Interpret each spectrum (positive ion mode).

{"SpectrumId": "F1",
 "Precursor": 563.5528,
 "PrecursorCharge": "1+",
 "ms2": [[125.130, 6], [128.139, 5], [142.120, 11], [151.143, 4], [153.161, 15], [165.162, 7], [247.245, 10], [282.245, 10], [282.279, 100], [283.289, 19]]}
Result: Tentative composition C36H71N2O2+. Eluted at 5.2 min.

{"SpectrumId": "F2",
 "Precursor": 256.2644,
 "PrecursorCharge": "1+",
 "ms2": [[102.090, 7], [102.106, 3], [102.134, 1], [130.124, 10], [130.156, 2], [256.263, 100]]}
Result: Tentative composition C16H34NO+. This scan alone may not settle the call. Eluted at 5.2 min.

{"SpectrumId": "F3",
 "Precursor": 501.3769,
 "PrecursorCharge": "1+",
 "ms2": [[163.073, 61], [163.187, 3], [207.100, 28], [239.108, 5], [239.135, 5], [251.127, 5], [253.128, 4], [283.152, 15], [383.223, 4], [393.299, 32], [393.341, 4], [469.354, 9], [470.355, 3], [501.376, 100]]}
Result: Tentative composition C24H49N6O5+. Eluted at 5.4 min.

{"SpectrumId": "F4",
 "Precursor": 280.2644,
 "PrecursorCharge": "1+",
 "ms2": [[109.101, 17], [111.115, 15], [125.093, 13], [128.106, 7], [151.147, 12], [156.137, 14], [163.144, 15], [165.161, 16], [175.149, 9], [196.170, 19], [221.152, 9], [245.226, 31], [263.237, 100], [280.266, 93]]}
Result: Losses from the precursor: NH3 to 263.237, H2O + NH3 to 245.226. Fragments with one fitting formula: 109.101 C8H13+. Ranked ion formulas (unconfirmed): C18H34NO+ (54% of fragment height). Top candidate: [M+H]+ of C18H33NO. Eluted at 5.0 min.

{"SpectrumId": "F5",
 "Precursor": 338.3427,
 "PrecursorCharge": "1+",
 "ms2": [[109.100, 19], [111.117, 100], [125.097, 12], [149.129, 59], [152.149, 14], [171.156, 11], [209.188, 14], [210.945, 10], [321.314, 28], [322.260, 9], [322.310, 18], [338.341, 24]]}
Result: Losses from the precursor: NH3 to 321.314. C22H44NO+; most likely C22H43NO as [M+H]+. No structure assigned. Eluted at 6.2 min.

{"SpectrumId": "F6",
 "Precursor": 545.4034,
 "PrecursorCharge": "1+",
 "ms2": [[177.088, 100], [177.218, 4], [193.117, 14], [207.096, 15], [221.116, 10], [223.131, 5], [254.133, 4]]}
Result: Tentative composition C26H53N6O6+. This scan alone may not settle the call. Eluted at 5.8 min.

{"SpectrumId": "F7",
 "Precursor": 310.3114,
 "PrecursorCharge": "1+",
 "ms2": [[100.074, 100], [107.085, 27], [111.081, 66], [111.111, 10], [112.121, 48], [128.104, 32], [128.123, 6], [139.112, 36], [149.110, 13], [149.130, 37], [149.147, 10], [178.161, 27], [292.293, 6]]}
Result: Tentative composition C20H40NO+. Much of the strong signal is not assigned to this ion. Eluted at 5.6 min.

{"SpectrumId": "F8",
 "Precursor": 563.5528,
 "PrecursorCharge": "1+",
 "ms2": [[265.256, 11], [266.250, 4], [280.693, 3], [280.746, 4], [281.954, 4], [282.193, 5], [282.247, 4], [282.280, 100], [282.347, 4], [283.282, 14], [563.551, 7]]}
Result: Composition C36H71N2O2+; not identified further. This scan alone may not settle the call. Eluted at 5.3 min.

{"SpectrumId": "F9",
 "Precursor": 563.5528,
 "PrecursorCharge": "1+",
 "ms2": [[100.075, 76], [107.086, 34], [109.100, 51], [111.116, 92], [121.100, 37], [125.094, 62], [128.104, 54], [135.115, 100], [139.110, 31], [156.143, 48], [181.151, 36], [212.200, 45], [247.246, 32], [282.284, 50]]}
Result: Tentatively the lipid FA 18:1 amide (C18H35NO, [2M+H]+). Another ion of the same compound would help confirm this. Eluted at 5.2 min.

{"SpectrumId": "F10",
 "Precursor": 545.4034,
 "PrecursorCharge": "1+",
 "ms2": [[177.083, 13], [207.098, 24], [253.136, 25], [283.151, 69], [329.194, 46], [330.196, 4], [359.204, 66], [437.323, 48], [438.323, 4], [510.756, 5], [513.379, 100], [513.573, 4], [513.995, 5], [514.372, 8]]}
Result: C26H53N6O6+; most likely C26H52N6O6 as [M+H]+. No structure assigned. Eluted at 5.8 min.
Structure candidates for C26H52N6O6 [M+H]+, most likely first: CCCCCCCCCCCCOCN(COC)c1nc(N(COC)COC)nc(N(COC)COC)n1 (in silico) 0.21; none of these 0.79

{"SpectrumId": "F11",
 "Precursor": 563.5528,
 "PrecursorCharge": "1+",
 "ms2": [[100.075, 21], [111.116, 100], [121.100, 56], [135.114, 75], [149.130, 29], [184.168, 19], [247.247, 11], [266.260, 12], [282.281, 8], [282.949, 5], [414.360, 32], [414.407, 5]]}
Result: Composition C36H71N2O2+; not identified further. This scan alone may not settle the call. Eluted at 5.3 min.

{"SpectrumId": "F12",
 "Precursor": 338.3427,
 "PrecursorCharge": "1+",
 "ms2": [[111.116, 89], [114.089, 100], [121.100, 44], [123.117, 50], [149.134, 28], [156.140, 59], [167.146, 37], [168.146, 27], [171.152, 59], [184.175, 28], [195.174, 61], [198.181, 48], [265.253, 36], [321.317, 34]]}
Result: Tentative composition C22H44NO+. Much of the strong signal is not assigned to this ion. Eluted at 6.1 min.

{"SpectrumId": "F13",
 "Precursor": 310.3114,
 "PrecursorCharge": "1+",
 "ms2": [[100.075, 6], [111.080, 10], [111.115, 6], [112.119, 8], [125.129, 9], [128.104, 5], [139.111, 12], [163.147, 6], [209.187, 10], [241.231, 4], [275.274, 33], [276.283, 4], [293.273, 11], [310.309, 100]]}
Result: Losses from the precursor: H2O + NH3 to 275.274. Tentatively the lipid FA 20:1 amide (C20H39NO, [M+H]+). Eluted at 5.7 min.

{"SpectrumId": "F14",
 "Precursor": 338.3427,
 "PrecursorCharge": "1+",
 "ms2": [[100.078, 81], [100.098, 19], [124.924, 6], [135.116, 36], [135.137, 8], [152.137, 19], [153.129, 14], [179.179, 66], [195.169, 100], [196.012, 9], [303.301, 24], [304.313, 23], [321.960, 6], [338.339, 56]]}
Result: Composition C22H44NO+; not identified further. This scan alone may not settle the call. Much of the strong signal is not assigned to this ion. Eluted at 6.2 min.

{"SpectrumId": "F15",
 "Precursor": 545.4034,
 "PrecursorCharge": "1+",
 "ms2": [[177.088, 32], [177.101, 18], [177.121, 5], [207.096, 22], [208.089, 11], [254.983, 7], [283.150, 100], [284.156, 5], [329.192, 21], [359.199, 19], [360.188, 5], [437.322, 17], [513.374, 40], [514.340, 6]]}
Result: Losses from the precursor: CH4O to 513.374. C26H53N6O6+; most likely C26H52N6O6 as [M+H]+. No structure assigned. This scan alone may not settle the call. Eluted at 5.8 min.
Structure candidates for C26H52N6O6 [M+H]+, most likely first: CCCCCCCCCCCCOCN(COC)c1nc(N(COC)COC)nc(N(COC)COC)n1 (in silico) 0.16; none of these 0.84

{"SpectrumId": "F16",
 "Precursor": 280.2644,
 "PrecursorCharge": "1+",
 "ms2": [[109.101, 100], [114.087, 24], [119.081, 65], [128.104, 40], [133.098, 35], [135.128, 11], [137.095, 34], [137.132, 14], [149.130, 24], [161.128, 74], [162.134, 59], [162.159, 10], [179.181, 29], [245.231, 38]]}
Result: Composition C18H34NO+; not identified further. Much of the strong signal is not assigned to this ion. Eluted at 4.9 min.

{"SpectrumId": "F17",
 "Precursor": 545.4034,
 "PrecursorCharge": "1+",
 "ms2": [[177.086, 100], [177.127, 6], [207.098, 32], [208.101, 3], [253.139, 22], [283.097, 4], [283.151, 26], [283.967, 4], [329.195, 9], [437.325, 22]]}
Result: C26H53N6O6+; most likely C26H52N6O6 as [M+H]+. No structure assigned. This scan alone may not settle the call. Eluted at 5.8 min.
Structure candidates for C26H52N6O6 [M+H]+, most likely first: CCCCCCCCCCCCOCN(COC)c1nc(N(COC)COC)nc(N(COC)COC)n1 (in silico) 0.16; none of these 0.84

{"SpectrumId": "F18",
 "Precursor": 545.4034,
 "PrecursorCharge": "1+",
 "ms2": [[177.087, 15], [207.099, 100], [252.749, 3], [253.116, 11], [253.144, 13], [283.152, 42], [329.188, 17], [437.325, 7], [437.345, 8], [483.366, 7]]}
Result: C26H53N6O6+; most likely C26H52N6O6 as [M+H]+. No structure assigned. Eluted at 5.8 min.
Structure candidates for C26H52N6O6 [M+H]+, most likely first: CCCCCCCCCCCCOCN(COC)c1nc(N(COC)COC)nc(N(COC)COC)n1 (in silico) 0.22; none of these 0.78

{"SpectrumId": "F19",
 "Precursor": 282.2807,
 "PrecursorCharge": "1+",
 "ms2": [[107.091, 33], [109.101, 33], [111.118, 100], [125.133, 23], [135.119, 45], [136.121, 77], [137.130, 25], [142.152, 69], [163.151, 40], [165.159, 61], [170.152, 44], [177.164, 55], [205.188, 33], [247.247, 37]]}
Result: Tentative composition C18H36NO+. Much of the strong signal is not assigned to this ion. Eluted at 5.2 min.

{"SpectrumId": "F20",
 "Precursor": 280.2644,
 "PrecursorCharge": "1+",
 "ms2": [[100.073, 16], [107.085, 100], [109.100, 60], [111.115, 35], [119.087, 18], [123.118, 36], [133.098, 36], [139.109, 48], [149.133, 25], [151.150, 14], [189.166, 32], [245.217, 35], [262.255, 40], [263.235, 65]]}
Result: Losses from the precursor: NH3 to 263.235. Composition C18H34NO+; not identified further. Eluted at 4.9 min.

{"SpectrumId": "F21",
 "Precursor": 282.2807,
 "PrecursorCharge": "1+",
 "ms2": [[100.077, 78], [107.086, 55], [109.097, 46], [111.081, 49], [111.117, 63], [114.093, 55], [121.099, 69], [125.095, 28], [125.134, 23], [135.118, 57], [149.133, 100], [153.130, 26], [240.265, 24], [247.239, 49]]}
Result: Composition C18H36NO+; not identified further. This scan alone may not settle the call. Eluted at 5.2 min.

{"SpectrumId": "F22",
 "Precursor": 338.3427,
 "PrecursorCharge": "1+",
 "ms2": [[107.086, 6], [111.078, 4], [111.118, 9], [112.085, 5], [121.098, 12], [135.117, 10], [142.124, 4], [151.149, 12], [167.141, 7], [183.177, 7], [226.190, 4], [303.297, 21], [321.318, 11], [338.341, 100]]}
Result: C22H44NO+; most likely C22H43NO as [M+H]+. No structure assigned. Eluted at 6.1 min.

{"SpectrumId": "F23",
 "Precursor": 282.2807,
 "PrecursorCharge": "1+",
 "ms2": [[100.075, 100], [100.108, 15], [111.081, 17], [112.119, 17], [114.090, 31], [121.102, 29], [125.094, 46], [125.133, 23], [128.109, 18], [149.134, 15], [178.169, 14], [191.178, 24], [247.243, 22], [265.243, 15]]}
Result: Losses from the precursor: H2O + NH3 to 247.243. Tentative composition C18H36NO+. Eluted at 5.3 min.

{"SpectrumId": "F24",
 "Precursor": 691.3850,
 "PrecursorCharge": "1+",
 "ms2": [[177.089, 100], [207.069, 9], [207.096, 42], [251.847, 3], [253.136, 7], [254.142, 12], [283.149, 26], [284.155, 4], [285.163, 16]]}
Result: Tentative composition C42H51N4O5+. This scan alone may not settle the call. Eluted at 3.6 min.
Structure candidates for C42H50N4O5 [M+H]+, most likely first: CCC12CC3CC4(CN5CCC67C(=C(C(=O)OC)CC8(CCOC48)C56)Nc4ccccc47)CN4c5ccccc5C5(CCN(CC(O)C1O)C25)C34 0.16; none of these 0.84

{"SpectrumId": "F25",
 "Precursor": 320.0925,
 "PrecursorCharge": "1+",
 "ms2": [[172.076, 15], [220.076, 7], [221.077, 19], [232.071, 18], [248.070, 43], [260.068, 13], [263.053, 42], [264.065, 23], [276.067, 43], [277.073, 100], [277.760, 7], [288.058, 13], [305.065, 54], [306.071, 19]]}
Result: Composition C19H14NO4+; not identified further. This scan alone may not settle the call. Eluted at 4.0 min.

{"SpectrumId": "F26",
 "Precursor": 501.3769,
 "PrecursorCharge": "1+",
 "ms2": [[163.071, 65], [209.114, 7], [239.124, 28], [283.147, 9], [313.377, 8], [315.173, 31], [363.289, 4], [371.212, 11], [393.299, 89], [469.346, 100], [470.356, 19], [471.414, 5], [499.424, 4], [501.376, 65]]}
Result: Losses from the precursor: CH4O to 469.346. Tentative composition C24H49N6O5+. Eluted at 5.5 min.

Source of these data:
Organism: Salinispora vitiensis
MS platform: 6520 Quadrupole Time-of-Flight LC/MS
Preparation in this study: Cultures grown in A1 medium, extracted with ethyl acetate at day 7 and 12; LC-MS on an Agilent 6520 Q-TOF, positive ionization.
Time: day 7
Strain: CNS_801
Setting: isolation site: Fiji
Medium: A1 medium
Extract: ethyl acetate
Data set: Salinispora chemotyping project
